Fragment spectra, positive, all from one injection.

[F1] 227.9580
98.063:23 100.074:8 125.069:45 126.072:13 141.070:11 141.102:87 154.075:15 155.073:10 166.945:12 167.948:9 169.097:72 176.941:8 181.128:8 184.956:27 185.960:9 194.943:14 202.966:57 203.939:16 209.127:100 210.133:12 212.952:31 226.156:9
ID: No confident formula. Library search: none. Eluted at 1.3 min.

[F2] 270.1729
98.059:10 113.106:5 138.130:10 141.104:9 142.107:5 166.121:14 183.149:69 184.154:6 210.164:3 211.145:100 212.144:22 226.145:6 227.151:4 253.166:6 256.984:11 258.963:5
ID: Fragments with one fitting formula: 142.107 C5H12N5+, 113.106 C6H13N2+. No confident formula. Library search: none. Eluted at 7.8 min.

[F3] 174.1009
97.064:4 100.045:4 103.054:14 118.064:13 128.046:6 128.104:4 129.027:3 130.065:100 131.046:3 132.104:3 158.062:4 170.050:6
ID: Formula candidates: C10H12N3+ (59% of fragment height). The first would be C10H11N3 as [M+H]+. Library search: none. Eluted at 9.0 min.

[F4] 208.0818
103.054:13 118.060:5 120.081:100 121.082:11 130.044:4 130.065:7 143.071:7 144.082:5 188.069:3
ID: Tentative composition C7H14NO6+. This ion alone may not settle the call. Much of the strong signal is not assigned to this ion. Eluted at 9.5 min.

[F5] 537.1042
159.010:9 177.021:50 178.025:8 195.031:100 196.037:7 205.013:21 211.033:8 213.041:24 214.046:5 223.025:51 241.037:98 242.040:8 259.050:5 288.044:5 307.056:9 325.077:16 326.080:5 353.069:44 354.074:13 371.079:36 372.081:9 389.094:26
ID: Formula candidates: C24H25O12S+ (97% of fragment height). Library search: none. Eluted at 9.6 min.

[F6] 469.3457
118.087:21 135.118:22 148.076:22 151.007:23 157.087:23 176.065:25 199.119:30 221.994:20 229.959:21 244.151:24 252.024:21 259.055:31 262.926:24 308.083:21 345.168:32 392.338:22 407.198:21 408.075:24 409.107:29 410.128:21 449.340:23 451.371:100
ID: Mass differences fit HF to 449.340. Fragments with one fitting formula: 135.118 C10H15+, 118.087 C5H12NO2+. No confident formula. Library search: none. Eluted at 10.0 min.

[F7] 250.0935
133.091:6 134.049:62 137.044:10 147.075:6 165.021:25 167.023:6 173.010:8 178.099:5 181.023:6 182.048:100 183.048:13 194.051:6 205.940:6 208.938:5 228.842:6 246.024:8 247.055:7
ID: Fragments with one fitting formula: 147.075 C5H11N2O3+. Formula candidates: C10H12N5O3+ (51% of fragment height). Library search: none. Eluted at 10.0 min.

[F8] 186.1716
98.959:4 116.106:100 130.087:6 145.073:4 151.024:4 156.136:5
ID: No confident formula. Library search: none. Eluted at 10.5 min.

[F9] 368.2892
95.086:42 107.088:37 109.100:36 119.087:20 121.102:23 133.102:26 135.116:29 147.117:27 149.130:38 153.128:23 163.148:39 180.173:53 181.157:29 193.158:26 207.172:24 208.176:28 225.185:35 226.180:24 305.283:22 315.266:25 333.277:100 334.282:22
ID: Fragments with one fitting formula: 121.102 C9H13+, 95.086 C7H11+. Formula candidates: C20H38N3O3+ (90% of fragment height). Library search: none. Eluted at 11.7 min.

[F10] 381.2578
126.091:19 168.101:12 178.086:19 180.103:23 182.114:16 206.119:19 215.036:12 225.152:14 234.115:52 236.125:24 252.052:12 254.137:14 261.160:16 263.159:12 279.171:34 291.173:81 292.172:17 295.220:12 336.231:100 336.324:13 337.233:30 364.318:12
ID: No confident formula. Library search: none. Eluted at 12.3 min.

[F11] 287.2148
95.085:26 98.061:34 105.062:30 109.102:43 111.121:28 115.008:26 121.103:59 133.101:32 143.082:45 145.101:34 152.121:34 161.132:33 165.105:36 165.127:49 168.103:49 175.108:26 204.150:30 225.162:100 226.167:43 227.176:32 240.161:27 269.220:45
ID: Fragments with one fitting formula: 121.103 C9H13+, 109.102 C8H13+. No confident formula. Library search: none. Eluted at 12.4 min.

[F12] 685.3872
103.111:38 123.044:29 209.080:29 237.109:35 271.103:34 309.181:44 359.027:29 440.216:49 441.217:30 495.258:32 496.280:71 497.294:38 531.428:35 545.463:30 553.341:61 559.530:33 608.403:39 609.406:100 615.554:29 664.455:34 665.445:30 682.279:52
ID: Mass differences fit C5H8O4 to 553.341. Fragments with one fitting formula: 103.111 C6H15O+. No confident formula. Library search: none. Eluted at 12.6 min.

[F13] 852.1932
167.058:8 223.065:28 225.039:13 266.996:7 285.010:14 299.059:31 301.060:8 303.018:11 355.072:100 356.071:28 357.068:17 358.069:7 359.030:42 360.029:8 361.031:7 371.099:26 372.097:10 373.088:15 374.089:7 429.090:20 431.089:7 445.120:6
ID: Reads as siloxane background ion. Estimated probability 0.95. Eluted at 13.5 min.

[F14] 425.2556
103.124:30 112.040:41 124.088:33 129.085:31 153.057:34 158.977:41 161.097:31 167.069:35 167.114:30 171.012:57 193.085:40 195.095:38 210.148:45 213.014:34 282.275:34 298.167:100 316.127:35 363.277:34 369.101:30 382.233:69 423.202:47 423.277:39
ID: Fragments with one fitting formula: 112.040 C5H6NO2+, 103.124 C5H15N2+. No confident formula. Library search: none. Eluted at 20.0 min.

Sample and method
Species named by the depositors: Colostethus panamansis
Instrument: maXis
Study design: Bacterial isolates cultured from the skin of Panamanian rocket frogs were extracted and profiled by LC-MS/MS to map metabolites onto a 3D frog model. Isolates come from dorsal and ventral body regions of four frogs. Controls include an R2A medium blank and pure compounds.
Setting: dorsal skin
Medium: R2A broth
Extract: ethyl acetate
Data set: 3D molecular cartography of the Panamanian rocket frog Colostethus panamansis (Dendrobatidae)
Tags: Colostethus panamansis, 3D molecular cartography, skin-associated bacteria
